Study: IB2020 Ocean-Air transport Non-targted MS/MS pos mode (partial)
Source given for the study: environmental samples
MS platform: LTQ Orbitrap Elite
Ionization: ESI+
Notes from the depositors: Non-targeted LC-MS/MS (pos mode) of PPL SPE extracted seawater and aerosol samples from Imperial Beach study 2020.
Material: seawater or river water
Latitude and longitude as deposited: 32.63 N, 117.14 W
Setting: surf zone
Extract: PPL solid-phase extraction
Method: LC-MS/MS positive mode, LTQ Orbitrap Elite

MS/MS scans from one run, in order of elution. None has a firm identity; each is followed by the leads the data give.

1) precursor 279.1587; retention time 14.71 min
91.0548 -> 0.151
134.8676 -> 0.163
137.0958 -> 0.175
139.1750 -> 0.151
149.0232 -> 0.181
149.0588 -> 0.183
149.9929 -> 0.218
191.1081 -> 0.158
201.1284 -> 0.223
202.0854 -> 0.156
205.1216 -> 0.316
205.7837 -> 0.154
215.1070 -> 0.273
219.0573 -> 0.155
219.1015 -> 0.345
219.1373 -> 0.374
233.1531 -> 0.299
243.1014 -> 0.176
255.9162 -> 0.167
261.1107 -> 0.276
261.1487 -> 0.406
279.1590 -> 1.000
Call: The ion is C16H23O4+.

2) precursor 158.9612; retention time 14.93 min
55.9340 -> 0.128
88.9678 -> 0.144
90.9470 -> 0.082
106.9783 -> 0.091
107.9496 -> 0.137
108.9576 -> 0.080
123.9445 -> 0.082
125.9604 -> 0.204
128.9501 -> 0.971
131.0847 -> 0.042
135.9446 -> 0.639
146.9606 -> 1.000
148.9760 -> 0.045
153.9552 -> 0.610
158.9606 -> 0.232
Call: Likely inorganic or metal-containing ion.

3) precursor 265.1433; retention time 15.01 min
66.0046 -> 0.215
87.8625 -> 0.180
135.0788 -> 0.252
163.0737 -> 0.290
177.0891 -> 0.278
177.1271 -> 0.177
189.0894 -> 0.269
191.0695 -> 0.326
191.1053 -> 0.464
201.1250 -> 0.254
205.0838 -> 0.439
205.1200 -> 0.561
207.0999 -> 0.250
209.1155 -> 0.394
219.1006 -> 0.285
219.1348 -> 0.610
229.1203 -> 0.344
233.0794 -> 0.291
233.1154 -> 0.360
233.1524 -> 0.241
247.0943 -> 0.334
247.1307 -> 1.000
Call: Precursor loses H2O to 247.1307, CH4O to 233.1154, 2 H2O to 229.1203, C2H6O to 219.1006.

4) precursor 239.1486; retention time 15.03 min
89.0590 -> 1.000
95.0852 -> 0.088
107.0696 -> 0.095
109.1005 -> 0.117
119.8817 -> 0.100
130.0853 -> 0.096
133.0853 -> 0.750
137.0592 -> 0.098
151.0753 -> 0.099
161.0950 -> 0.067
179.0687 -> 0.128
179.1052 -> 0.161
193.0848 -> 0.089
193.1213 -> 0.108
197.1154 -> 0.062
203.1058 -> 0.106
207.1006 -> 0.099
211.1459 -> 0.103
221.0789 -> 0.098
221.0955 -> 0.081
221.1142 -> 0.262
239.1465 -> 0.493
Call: [M+H]+ of C10H22O6; a weak lead is pentaethylene glycol, OCCOCCOCCOCCOCCO or something close to it.
Ranked candidates for C10H22O6 [M+H]+: pentaethylene glycol, OCCOCCOCCOCCOCCO 43% | not listed 57%
Assigned peaks: 89.0590: C4H9O2+ | 95.0852: C7H11+ | 107.0696: C4H11O3+ | 109.1005: C8H13+ | 133.0853: C6H13O3+ | 137.0592: C8H9O2+ | 151.0753: C9H11O2+ (CH12O4 lost) | 239.1465: precursor

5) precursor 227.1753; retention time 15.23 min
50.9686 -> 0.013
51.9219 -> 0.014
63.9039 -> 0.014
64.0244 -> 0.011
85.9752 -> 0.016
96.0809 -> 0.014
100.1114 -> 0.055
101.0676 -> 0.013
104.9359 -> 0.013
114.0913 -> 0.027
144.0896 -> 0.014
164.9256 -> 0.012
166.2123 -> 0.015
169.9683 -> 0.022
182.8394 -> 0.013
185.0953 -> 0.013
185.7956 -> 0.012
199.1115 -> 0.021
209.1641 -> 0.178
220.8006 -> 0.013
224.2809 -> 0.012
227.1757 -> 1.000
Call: Precursor loses H2O to 209.1641. Fragments with one fitting formula: 100.1114 C6H14N+. Ranked ion formulas (unconfirmed): C12H23N2O2+, score 0.48.

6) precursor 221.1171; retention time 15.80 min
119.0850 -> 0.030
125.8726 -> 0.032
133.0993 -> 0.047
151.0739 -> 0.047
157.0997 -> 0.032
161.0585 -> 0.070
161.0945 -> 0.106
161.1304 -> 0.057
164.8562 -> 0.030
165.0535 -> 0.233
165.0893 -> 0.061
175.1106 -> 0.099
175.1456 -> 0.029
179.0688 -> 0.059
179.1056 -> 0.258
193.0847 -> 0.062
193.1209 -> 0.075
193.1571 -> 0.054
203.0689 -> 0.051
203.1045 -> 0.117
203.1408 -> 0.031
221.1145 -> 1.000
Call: Precursor loses C2H2O to 179.1056, CH2O2 to 175.1106, C4H8 to 165.0535, C2H4O2 to 161.0945. Fragments with one fitting formula: 119.0850 C9H11+.

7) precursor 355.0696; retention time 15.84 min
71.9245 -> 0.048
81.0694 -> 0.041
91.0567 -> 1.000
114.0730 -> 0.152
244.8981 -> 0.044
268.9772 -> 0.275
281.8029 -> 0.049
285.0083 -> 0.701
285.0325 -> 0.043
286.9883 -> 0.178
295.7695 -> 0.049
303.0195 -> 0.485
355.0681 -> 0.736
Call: Likely siloxane background ion. This scan alone may not settle the call.

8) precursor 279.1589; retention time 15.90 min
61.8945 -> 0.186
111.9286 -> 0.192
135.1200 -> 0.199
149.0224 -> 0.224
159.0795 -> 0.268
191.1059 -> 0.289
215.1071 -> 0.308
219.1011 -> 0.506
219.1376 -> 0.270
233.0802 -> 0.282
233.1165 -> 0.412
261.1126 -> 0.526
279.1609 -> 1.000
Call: Tentative composition C16H23O4+.
Ranked candidates for C16H22O4 [M+H]+: ethyl 3-[4-(3-ethoxy-3-oxopropyl)phenyl]propanoate, CCOC(=O)CCc1ccc(CCC(=O)OCC)cc1 17% | ethyl 3-[3-(3-ethoxy-3-oxopropyl)phenyl]propanoate, CCOC(=O)CCc1cccc(CCC(=O)OCC)c1 5% | not listed 78%
Assigned peaks: 149.0224: C8H5O3+ | 159.0795: C11H11O+ | 191.1059: C12H15O2+ (C4H8O2 lost) | 219.1011: C13H15O3+ (C3H8O lost) | 219.1376: C14H19O2+ (C2H4O2 lost) | 233.1165: C14H17O3+ (C2H6O lost) | 279.1609: precursor

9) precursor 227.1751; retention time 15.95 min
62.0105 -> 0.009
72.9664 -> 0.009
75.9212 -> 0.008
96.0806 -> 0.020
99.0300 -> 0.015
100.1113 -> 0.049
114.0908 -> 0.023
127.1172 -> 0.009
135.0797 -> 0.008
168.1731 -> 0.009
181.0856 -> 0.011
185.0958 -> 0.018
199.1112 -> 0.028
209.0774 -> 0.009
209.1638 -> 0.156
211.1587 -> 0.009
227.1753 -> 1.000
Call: Likely formula C12H22N2O2 ([M+H]+, ion C12H23N2O2+).
Ranked candidates for C12H22N2O2 [M+H]+: 1,8-diazacyclotetradeca-7,14-diene-7,14-diol, OC1=NCCCCCC(O)=NCCCCC1 19% | 1,8-diazacyclotetradecane-2,7-dione, O=C1CCCCC(=O)NCCCCCCN1 5% | not listed 76%
Assigned peaks: 96.0806: C6H10N+ | 100.1113: C6H14N+ | 114.0908: C6H12NO+ | 135.0797: C9H11O+ (C3H12N2O lost) | 168.1731: C11H22N+ (CHNO2 lost) | 209.1638: C12H21N2O+ (H2O lost) | 227.1753: precursor
